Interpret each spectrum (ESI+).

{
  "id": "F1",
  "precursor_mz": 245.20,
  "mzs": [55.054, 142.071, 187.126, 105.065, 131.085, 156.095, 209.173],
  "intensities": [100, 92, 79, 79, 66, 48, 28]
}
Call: Reads as inorganic or metal-containing ion. This scan alone may not settle the call. (p = 0.78). Eluted at 10.9 min.

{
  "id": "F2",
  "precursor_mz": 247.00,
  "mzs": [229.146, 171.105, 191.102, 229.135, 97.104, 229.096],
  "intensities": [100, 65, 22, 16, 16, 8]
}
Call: Reads as inorganic or metal-containing ion. This scan alone may not settle the call. (p = 0.78). Eluted at 10.9 min.

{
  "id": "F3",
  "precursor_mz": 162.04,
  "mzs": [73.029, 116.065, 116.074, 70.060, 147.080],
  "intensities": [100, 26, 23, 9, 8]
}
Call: By mass alone: 73.029 C3H5O2+. Formula: undetermined. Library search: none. Eluted at 10.9 min.

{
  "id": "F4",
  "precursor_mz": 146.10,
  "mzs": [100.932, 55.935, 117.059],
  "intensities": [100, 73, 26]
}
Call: Reads as inorganic or metal-containing ion. This scan alone may not settle the call. (p = 0.78). Eluted at 10.9 min.

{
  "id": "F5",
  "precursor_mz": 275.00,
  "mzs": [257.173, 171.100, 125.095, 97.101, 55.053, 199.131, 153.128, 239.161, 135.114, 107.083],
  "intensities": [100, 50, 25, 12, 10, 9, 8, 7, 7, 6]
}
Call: Formula: undetermined. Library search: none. Eluted at 10.9 min.

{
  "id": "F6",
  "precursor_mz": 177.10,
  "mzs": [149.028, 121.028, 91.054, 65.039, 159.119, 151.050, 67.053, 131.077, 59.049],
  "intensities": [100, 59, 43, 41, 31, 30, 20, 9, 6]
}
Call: Reads as inorganic or metal-containing ion. This scan alone may not settle the call. (p = 0.78). Eluted at 10.9 min.

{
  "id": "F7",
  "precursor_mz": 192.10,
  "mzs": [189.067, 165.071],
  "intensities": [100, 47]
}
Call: Reads as inorganic or metal-containing ion. This scan alone may not settle the call. (p = 0.78). Eluted at 10.9 min.

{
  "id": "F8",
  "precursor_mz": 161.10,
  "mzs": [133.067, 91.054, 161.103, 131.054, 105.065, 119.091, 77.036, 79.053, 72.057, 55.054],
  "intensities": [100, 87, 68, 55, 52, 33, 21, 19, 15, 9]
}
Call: Reads as inorganic or metal-containing ion. This scan alone may not settle the call. (p = 0.78). Eluted at 10.9 min.

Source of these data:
Organism or sample type: Mus musculus
Mass spectrometer: ABI Sciex 5600 TripleTOF
Run details: genotype: Ahr heterozygous (Ahr+/-); material: serum; treatment: none (chow diet); chromatography: Reversed phase; ACQUITY UPLC BEH C18 (100 x 2.1mm,1.7um)
Title: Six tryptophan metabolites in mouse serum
